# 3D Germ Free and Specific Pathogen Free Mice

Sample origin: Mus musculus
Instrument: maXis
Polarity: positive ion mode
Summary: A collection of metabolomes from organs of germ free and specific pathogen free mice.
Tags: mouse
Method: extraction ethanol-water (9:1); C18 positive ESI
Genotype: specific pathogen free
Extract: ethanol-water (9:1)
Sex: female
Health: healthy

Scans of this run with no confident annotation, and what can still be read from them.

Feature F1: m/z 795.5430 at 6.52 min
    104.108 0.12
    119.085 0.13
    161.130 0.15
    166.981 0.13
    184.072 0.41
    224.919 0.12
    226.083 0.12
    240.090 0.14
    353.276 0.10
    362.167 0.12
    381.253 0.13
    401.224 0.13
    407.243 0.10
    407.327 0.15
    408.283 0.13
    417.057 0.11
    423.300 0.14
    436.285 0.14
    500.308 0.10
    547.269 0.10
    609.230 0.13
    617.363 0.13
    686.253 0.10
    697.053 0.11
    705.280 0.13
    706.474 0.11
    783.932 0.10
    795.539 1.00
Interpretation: Small ions: 119.085 C9H11+. No confident formula. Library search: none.

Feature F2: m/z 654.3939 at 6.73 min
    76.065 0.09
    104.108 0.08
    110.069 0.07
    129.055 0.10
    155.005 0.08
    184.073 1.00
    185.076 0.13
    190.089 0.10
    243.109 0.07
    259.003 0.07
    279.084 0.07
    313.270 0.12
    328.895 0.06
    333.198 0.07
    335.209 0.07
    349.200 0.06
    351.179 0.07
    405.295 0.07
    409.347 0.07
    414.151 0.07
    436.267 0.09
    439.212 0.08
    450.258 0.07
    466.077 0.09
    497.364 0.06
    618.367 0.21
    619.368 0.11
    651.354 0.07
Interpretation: Small ions: 129.055 C6H9O3+. No confident formula. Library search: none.

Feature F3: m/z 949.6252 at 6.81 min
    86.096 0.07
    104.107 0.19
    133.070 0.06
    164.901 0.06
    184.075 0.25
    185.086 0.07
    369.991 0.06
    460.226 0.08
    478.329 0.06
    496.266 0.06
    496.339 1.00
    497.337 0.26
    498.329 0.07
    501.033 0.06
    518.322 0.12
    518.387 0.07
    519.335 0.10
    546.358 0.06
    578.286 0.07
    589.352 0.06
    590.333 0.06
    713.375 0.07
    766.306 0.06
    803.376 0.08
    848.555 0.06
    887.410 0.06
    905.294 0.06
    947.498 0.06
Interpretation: Small ions: 104.107 C5H14NO+, 86.096 C5H12N+. Commonly read as 104.107 (choline), though other structures fit. No confident formula. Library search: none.

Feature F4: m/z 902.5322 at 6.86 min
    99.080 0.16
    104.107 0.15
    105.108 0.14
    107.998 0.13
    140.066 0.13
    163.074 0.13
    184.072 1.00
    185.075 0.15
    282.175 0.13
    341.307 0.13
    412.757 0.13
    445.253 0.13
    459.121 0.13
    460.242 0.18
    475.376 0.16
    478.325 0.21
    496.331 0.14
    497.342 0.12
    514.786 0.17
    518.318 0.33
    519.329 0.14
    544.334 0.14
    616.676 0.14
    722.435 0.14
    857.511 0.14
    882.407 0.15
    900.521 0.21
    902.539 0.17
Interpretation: Losses from the precursor: CH3NO to 857.511. Small ions: 104.107 C5H14NO+. Commonly read as 104.107 (choline), though other structures fit. No confident formula. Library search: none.

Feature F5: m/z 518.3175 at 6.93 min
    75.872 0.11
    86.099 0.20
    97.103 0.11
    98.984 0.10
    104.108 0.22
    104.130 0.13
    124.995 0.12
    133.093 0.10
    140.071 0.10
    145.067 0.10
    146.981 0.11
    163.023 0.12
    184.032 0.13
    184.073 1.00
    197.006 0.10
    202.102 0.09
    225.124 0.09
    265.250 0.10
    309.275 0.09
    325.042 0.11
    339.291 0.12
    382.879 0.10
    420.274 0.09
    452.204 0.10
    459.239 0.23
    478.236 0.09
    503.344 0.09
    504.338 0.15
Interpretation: Tentative composition C24H50NNaO7P+. A better scan would help confirm this.

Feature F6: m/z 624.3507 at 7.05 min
    85.101 0.12 <C6H13+>
    96.944 0.12
    115.037 0.11
    123.042 0.13
    153.056 0.11
    166.088 0.11
    171.066 0.17
    171.173 0.12
    184.073 1.00
    193.918 0.12
    196.097 0.12 <C10H14NO3+>
    210.972 0.12
    230.009 0.14
    233.016 0.11
    252.964 0.12
    282.280 0.15 <C18H36NO+>
    284.323 0.11
    313.275 0.16 <C19H37O3+>
    333.207 0.13 <C20H29O4+>
    345.163 0.13
    435.308 0.65 <C26H43O5+>
    435.815 0.10
    436.325 0.14 <C22H46NO7+>
    462.407 0.13
    483.335 0.16 <C27H47O7+>
    606.338 0.11 <C29H53NO10P+ loss of H2O>
    622.021 0.15
    622.380 0.20
Interpretation: Tentative composition C29H55NO11P+. Estimated probability 0.58.

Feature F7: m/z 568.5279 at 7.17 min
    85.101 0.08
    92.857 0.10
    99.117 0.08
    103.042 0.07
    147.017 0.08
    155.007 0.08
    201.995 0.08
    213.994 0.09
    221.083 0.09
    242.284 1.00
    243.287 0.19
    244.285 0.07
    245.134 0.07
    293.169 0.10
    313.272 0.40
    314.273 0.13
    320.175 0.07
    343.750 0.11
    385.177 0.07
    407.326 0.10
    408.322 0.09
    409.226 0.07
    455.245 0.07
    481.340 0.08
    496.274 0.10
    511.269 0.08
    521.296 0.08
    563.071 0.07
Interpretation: Tentative composition C35H70NO4+.

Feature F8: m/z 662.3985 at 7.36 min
    91.057 0.08
    95.086 0.09 <C7H11+>
    98.983 0.10
    125.003 0.09
    133.968 0.09
    146.977 0.08
    163.076 0.07 <C10H11O2+>
    165.088 0.07
    176.064 0.07
    184.073 1.00
    186.077 0.08
    198.087 0.08
    225.208 0.10
    242.174 0.08 <C13H24NO3+>
    285.222 0.07 <C20H29O+>
    335.173 0.08
    338.130 0.10
    341.304 0.07 <C21H41O3+>
    349.229 0.16
    350.234 0.11 <C20H32NO4+>
    365.257 0.07
    487.268 0.13 <C21H44O10P+>
    493.351 0.08 <C29H49O6+>
    502.324 0.09
    509.922 0.10
    520.362 0.07 <C30H50NO6+>
    521.363 0.08
    642.403 0.08
Interpretation: Tentative composition C33H61NO10P+. A better scan would help confirm this. Estimated probability 0.68.

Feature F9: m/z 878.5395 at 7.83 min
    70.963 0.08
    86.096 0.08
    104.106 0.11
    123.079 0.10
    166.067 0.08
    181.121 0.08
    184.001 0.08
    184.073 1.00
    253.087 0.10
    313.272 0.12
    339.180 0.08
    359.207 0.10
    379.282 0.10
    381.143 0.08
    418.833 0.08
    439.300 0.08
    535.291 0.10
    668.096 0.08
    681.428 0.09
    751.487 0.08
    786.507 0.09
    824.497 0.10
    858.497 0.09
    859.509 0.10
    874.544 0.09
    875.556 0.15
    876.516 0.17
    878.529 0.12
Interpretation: Small ions: 104.106 C5H14NO+, 86.096 C5H12N+. No confident formula. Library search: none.

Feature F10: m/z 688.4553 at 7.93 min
    81.074 0.09
    91.050 0.10
    99.042 0.08
    105.070 0.08 <C8H9+>
    124.998 0.07
    135.116 0.07 <C10H15+>
    141.056 0.07
    161.120 0.07
    165.057 0.09
    184.073 1.00
    205.198 0.08
    258.160 0.08
    291.222 0.06
    314.292 0.09
    329.202 0.07
    342.300 0.08 <C20H40NO3+>
    342.936 0.06
    403.281 0.07
    480.330 0.06 <C27H46NO6+>
    545.403 0.07
    546.414 0.07 <C33H56NO5+>
    556.075 0.07
    576.997 0.07
    608.024 0.07
    640.559 0.08
    647.336 0.07
    686.444 0.08
    686.555 0.06
Interpretation: Probably PS 30:1, C36H68NO10P, as [M+H-H2O]+. Estimated probability 0.75.

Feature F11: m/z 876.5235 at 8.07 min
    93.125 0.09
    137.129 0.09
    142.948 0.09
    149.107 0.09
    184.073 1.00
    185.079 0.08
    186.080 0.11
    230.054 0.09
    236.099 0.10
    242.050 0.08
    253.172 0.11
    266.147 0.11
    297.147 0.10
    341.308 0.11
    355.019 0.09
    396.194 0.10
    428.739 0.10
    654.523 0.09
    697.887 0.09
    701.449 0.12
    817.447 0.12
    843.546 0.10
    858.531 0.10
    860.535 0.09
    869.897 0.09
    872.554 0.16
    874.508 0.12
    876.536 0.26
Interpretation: Losses from the precursor: C3H9N to 817.447. Small ions: 149.107 C9H13N2+. No confident formula. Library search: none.

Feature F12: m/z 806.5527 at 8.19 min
    86.104 0.07
    120.973 0.05
    124.996 0.06
    184.073 1.00
    185.081 0.10 <C9H13O4+>
    186.074 0.07
    204.131 0.05
    213.166 0.05
    239.238 0.09 <C16H31O+>
    304.255 0.05
    338.138 0.05
    353.224 0.06 <C20H34O3P+>
    385.272 0.05
    406.309 0.08
    415.216 0.07
    417.118 0.05
    421.326 0.05
    426.171 0.05
    508.236 0.06
    520.394 0.06
    539.392 0.05 <C31H55O7+>
    629.474 0.06 <C32H70O9P+>
    632.444 0.05
    669.458 0.09
    680.972 0.06
    802.524 0.05
    804.510 0.07
    806.550 0.15 <precursor>
Interpretation: Tentative composition C42H81NO11P+. Class: Glycerophospholipids. Estimated probability 0.84.

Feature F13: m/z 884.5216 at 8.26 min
    86.098 0.08
    157.121 0.10
    175.136 0.08
    183.987 0.11
    184.074 1.00
    185.079 0.11
    185.865 0.08
    222.078 0.11
    268.924 0.08
    317.138 0.08 <C18H21O5+>
    341.304 0.10 <C21H41O3+>
    343.120 0.08
    367.121 0.09
    500.344 0.08 <C23H50NO10+>
    545.336 0.07 <C30H51NaO5P+>
    546.363 0.08
    560.325 0.08
    626.539 0.08
    627.540 0.11
    681.350 0.12
    705.444 0.08
    740.421 0.11
    752.491 0.09
    759.432 0.09
    823.424 0.08
    868.527 0.09
    870.555 0.09
    884.518 0.15 <precursor>
Interpretation: Tentative composition C44H80NNaO13P+. Another ion of the same compound would help confirm this. Estimated probability 0.67.

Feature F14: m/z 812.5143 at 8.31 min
    104.110 0.12
    183.074 0.16
    184.075 1.00
    185.086 0.08
    187.152 0.08
    231.172 0.09 <C14H24NaO+>
    247.161 0.09
    261.145 0.14 <C14H22NaO3+>
    313.269 0.14
    313.306 0.09
    339.288 0.17
    393.292 0.08
    395.365 0.08
    399.184 0.09
    421.327 0.08 <C24H46NaO4+>
    523.401 0.09
    535.057 0.08
    639.362 0.09
    653.477 0.11
    656.492 0.10
    670.529 0.10
    671.489 0.19
    673.513 0.08
    686.430 0.09
    806.314 0.09
    810.484 0.11
    810.598 0.09
    812.509 0.12
Interpretation: Tentative composition C45H76NNaO8P+. Another ion of the same compound would help confirm this. Estimated probability 0.53.

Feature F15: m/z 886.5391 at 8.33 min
    87.043 0.11 <C4H7O2+>
    100.862 0.11
    117.067 0.08
    145.086 0.11 <C7H13O3+>
    157.123 0.09 <C9H17O2+>
    161.979 0.13 <C4H2O7+•>
    184.074 1.00
    185.075 0.14
    197.081 0.11 <C10H13O4+>
    229.049 0.10 <C13H9O4+>
    338.277 0.10
    363.110 0.08
    481.315 0.12 <C27H45O7+>
    491.367 0.09 <C30H52O3P+>
    506.346 0.09 <C29H48NO6+>
    669.484 0.08
    674.390 0.10 <C30H61NO13P+>
    689.469 0.09 <C44H66O4P+>
    691.318 0.08
    695.501 0.10 <C40H72O7P+>
    705.494 0.08
    740.417 0.09 <C38H63NO11P+>
    784.428 0.08
    836.490 0.08
    852.520 0.14 <C46H77O12P+•>
    855.569 0.08
    865.574 0.09
    884.526 0.15
Interpretation: Tentative composition C46H81NO13P+. A better scan would help confirm this. Estimated probability 0.70.
